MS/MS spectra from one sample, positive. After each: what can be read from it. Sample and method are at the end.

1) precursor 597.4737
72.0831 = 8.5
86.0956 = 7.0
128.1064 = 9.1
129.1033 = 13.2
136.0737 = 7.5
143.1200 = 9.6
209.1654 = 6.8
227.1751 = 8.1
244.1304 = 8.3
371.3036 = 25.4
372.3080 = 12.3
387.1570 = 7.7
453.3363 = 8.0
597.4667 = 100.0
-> Fragments with one fitting formula: 128.1064 C7H14NO+. RT 3.2 min.

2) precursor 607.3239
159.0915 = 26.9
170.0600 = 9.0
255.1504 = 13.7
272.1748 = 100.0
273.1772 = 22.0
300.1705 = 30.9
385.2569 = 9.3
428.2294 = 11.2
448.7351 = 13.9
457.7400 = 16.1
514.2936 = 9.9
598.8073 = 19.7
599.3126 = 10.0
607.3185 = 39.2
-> Fragments with one fitting formula: 159.0915 C10H11N2+. Often a marker: 159.0915 (tryptophan immonium); isomers are possible. RT 3.2 min.

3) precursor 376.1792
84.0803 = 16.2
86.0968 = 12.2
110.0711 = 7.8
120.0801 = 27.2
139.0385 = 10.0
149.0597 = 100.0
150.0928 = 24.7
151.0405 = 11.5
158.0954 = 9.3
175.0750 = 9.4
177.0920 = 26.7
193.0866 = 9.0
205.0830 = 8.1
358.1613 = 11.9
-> Fragments with one fitting formula: 139.0385 C7H7O3+, 120.0801 C8H10N+, 110.0711 C5H8N3+, 86.0968 C5H12N+, 84.0803 C5H10N+. Often a marker: 120.0801 (phenylalanine immonium), 84.0803 (lysine or pipecolate immonium); isomers are possible. RT 3.2 min.

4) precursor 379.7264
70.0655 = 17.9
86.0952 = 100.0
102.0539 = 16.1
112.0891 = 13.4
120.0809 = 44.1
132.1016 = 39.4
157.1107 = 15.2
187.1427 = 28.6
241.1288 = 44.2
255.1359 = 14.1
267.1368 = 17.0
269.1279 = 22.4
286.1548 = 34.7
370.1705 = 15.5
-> Fragments with one fitting formula: 132.1016 C6H14NO2+, 120.0809 C8H10N+, 70.0655 C4H8N+. Often a marker: 120.0809 (phenylalanine immonium), 70.0655 (proline immonium); isomers are possible. RT 3.2 min.

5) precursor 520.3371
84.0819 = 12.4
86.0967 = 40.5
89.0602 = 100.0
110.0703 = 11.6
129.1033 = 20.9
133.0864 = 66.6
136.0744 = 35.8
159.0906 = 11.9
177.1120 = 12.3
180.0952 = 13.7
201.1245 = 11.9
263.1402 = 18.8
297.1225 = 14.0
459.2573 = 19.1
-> Ion formula probably C22H50NO12+. Likely class: Organooxygen compounds. Estimated probability 0.83. RT 3.2 min.
Peaks: 89.0602 = C4H9O2+; 133.0864 = C6H13O3+; 177.1120 = C8H17O4+

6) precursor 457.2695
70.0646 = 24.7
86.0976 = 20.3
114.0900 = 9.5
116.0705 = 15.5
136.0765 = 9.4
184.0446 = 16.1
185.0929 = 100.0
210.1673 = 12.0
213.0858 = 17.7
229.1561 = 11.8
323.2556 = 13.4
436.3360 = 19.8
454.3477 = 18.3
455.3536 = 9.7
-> Ion formula probably C21H37N4O7+. RT 3.3 min.

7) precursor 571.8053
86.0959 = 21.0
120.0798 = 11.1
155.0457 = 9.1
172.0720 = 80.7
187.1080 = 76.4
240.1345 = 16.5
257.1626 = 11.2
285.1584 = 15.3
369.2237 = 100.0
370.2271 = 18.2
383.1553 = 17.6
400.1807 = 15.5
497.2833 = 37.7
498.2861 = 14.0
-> Fragments with one fitting formula: 86.0959 C5H12N+. Often a marker: 86.0959 (leucine or isoleucine immonium); isomers are possible. RT 3.3 min.

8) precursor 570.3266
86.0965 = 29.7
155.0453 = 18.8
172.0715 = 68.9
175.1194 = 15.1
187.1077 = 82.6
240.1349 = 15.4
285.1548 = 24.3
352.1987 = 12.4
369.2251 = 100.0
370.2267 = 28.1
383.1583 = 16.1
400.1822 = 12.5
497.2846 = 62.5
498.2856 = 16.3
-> Fragments with one fitting formula: 172.0715 C6H10N3O3+, 155.0453 C6H7N2O3+, 86.0965 C5H12N+. Often a marker: 86.0965 (leucine or isoleucine immonium); isomers are possible. RT 3.3 min.

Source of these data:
Organism: Homo sapiens
MS platform: maXis
Preparation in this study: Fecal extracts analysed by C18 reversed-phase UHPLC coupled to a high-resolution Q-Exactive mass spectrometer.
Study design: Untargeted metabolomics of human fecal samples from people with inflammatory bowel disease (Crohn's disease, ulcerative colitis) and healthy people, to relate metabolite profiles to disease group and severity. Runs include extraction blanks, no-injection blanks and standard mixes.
Material: feces
Clinical group: Crohn's disease
Data set: IBD Severity Part 2 Human Samples
Keywords: Human, IBD, Fecal, Serum
MassIVE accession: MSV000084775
